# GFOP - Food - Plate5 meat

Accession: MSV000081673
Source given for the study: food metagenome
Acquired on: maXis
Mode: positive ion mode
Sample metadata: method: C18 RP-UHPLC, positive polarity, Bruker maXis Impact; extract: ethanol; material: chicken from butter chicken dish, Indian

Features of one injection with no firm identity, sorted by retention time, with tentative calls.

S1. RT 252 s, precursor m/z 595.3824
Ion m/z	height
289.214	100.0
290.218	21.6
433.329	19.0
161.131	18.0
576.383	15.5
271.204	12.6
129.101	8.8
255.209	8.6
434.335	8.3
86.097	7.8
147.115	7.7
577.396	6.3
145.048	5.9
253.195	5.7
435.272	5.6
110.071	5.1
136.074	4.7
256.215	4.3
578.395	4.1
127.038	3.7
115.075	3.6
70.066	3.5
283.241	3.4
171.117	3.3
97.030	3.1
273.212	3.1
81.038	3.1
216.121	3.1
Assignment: Losses from the precursor: C6H10O5 to 433.329. C33H55O9+; most likely C33H54O9 as [M+H]+. No structure assigned. Class: Steroids and steroid derivatives. (p = 0.89)

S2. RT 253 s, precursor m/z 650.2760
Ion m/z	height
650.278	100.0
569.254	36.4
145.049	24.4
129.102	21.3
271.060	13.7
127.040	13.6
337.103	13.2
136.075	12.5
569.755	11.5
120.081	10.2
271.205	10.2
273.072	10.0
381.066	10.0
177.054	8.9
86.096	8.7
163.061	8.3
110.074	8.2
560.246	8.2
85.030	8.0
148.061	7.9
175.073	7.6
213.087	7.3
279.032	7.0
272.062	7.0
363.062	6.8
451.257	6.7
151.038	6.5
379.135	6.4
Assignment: Low-mass fragments fit 120.081 C8H10N+, 86.096 C5H12N+. Possible markers: 120.081 (phenylalanine immonium), 86.096 (leucine or isoleucine immonium). Formula: undetermined. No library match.

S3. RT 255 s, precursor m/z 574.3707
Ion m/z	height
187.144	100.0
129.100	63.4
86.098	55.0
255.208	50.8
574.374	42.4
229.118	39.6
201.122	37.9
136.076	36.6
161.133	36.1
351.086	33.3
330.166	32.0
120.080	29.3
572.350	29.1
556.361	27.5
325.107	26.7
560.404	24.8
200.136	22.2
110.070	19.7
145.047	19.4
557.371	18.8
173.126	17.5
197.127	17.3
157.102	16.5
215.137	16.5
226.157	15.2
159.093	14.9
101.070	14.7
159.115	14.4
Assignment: Losses from the precursor: H2O to 556.361. Low-mass fragments fit 120.080 C8H10N+, 101.070 C4H9N2O+. Possible markers: 120.080 (phenylalanine immonium). Formula: undetermined. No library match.

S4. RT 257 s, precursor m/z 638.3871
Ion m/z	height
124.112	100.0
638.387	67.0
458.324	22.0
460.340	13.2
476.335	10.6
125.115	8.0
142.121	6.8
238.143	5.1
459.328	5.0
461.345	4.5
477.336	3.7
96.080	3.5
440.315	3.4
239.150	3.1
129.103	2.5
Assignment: Losses from the precursor: C6H10O5 to 476.335, C6H12O6 to 458.324. Low-mass fragments fit 124.112 C8H14N+. Ranked ion formulas (unconfirmed): C34H56NO10+, score 0.18. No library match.

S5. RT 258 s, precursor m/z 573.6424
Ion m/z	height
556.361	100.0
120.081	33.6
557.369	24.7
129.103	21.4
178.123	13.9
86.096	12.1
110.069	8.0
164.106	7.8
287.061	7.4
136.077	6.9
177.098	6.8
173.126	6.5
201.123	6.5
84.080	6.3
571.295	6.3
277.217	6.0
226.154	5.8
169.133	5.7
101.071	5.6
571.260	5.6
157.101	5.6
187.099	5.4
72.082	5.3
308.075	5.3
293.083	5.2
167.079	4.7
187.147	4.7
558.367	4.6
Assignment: Low-mass fragments fit 129.103 C6H13N2O+, 120.081 C8H10N+, 86.096 C5H12N+. Possible markers: 120.081 (phenylalanine immonium). Formula: undetermined. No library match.

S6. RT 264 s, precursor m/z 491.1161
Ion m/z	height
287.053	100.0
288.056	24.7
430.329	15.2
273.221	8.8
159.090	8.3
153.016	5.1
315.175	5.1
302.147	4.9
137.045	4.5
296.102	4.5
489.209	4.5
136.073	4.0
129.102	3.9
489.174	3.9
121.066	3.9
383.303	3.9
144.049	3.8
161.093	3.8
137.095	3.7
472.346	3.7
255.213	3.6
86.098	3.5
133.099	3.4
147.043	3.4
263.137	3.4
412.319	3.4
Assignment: C23H23O12+; most likely C23H22O12 as [M+H]+. No structure assigned. Class: Flavonoids. (p = 0.77)

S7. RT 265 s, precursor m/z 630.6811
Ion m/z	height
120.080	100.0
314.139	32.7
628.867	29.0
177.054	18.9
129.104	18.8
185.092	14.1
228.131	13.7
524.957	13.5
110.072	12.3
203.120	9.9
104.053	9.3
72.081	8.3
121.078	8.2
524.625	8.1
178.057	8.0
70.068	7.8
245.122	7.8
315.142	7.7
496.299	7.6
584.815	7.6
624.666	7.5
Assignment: Low-mass fragments fit 120.080 C8H10N+, 72.081 C4H10N+. Possible markers: 120.080 (phenylalanine immonium). Formula: undetermined. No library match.

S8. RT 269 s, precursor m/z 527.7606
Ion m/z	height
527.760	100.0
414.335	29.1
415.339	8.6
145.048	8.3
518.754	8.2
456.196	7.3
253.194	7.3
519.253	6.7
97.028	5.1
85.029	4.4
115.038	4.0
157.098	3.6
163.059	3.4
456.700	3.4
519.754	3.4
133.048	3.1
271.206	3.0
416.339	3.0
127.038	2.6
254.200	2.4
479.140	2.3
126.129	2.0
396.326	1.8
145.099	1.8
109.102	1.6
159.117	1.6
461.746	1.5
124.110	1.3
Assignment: Low-mass fragments fit 115.038 C5H7O3+, 109.102 C8H13+, 85.029 C4H5O2+. Formula: undetermined. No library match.

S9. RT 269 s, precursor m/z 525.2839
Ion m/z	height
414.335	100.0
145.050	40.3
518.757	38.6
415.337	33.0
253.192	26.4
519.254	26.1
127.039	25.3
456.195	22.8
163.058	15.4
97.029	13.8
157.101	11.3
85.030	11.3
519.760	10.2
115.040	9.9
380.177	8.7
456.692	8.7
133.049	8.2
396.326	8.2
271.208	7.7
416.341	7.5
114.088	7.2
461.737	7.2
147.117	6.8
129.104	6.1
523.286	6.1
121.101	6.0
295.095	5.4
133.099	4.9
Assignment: Low-mass fragments fit 157.101 C12H13+, 147.117 C11H15+, 97.029 C5H5O2+. Formula: undetermined. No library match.

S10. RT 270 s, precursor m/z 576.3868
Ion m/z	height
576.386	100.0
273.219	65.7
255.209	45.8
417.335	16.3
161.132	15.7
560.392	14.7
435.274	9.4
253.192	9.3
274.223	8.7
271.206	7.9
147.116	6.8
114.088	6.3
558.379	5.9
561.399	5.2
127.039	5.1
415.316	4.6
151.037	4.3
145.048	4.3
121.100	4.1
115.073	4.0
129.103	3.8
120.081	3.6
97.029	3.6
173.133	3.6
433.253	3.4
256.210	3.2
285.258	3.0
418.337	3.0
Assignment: Ion formula C33H54NO7+; adduct and structure open. Class: Steroids and steroid derivatives. A better scan would help confirm this. (p = 0.98)

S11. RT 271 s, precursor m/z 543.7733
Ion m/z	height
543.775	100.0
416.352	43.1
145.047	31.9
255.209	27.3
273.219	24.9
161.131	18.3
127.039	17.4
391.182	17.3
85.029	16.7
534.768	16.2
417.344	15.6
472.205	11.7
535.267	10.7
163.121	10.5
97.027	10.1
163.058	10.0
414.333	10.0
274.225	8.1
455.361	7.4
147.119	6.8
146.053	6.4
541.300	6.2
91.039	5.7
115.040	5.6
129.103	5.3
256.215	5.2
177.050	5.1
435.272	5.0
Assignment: Low-mass fragments fit 129.103 C6H13N2O+, 91.039 C3H7O3+, 85.029 C4H5O2+. Formula: undetermined. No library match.

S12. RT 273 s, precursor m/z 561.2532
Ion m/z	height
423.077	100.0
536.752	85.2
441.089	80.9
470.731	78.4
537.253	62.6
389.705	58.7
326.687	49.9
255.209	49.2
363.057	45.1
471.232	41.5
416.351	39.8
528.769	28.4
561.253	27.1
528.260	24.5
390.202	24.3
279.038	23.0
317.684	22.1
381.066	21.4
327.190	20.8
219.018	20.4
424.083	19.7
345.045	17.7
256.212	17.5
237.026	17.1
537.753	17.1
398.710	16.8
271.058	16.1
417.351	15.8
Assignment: Formula: undetermined. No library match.

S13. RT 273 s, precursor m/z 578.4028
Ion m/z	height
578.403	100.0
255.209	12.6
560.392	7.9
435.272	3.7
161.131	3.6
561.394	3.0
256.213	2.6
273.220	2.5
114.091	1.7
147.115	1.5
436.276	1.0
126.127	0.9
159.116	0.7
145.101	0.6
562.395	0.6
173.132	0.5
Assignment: Losses from the precursor: H2O to 560.392. [M+H]+ of C33H55NO7; probably CC1CCC2(NC1)OC1CC3C4CCC5CC(OC6OC(CO)C(O)C(O)C6O)CCC5(C)C4CCC3(C)C1C2C or a near isomer. Class: Steroids and steroid derivatives. (p = 0.71).
Candidates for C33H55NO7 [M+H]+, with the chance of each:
- 71% CC1CCC2(NC1)OC1CC3C4CCC5CC(OC6OC(CO)C(O)C(O)C6O)CCC5(C)C4CCC3(C)C1C2C
- 29% none of these

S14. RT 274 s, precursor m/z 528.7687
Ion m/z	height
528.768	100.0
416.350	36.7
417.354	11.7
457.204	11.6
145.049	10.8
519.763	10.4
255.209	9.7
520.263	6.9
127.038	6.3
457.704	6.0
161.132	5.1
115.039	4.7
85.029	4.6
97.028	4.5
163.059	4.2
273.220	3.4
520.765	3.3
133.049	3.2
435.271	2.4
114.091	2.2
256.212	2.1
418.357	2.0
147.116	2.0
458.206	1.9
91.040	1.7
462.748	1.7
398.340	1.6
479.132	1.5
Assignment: Low-mass fragments fit 161.132 C12H17+, 115.039 C5H7O3+, 85.029 C4H5O2+. Formula: undetermined. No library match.

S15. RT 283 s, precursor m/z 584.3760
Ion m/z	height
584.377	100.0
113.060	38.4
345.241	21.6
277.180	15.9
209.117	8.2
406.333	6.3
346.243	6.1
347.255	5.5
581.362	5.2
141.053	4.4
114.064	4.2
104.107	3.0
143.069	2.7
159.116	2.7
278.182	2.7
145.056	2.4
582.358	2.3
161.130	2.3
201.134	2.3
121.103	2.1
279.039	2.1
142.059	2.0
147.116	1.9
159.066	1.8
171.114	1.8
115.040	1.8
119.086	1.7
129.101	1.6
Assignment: Low-mass fragments fit 159.116 C12H15+, 104.107 C5H14NO+. Formula: undetermined. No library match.

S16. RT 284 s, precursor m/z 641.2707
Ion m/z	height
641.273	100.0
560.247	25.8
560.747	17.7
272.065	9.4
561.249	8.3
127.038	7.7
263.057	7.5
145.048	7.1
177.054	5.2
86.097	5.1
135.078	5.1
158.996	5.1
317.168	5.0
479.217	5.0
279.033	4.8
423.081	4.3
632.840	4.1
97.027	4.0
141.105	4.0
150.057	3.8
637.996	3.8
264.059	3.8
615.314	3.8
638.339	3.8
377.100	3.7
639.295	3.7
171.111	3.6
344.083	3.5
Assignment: Losses from the precursor: C6H10O5 to 479.217, C12H20O10 to 317.168. Low-mass fragments fit 86.097 C5H12N+. Possible markers: 86.097 (leucine or isoleucine immonium). Formula: undetermined. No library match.

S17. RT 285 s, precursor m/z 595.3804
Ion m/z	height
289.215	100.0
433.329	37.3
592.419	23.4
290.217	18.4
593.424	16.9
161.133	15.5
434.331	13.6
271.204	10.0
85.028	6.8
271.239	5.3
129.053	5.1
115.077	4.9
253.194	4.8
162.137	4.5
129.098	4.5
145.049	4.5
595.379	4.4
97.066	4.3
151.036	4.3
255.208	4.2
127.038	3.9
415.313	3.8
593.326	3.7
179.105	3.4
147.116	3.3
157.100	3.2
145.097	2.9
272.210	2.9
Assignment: Losses from the precursor: C6H10O5 to 433.329. C33H55O9+; most likely C33H54O9 as [M+H]+. No structure assigned. Class: Steroids and steroid derivatives. (p = 0.90)

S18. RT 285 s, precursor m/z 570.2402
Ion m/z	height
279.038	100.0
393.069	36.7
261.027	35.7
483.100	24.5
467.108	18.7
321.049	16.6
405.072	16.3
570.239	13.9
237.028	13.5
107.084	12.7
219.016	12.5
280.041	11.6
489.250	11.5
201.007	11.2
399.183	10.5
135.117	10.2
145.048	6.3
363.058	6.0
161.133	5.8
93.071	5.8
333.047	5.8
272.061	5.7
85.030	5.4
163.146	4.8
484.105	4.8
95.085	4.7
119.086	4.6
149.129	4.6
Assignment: Low-mass fragments fit 161.133 C12H17+, 135.117 C10H15+, 93.071 C7H9+. Formula: undetermined. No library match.

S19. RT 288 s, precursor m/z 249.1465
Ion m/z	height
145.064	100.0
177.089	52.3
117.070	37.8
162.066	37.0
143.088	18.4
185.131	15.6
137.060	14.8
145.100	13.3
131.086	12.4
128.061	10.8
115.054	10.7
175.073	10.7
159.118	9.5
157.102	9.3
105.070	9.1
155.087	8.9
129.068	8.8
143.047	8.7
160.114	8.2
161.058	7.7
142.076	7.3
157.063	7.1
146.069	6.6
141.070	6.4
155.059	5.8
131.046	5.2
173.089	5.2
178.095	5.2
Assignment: Losses from the precursor: CH2O2 + H2O to 185.131. [M+H-H2O]+ of C15H22O4; best candidate, uncertain: Gingerol, CCCC(O)CC(=O)CCc1ccc(O)c(OC)c1. Class: Phenols. (p = 0.70).
Candidates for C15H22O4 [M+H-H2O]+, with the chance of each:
- 70% Gingerol, CCCC(O)CC(=O)CCc1ccc(O)c(OC)c1
- 30% none of these
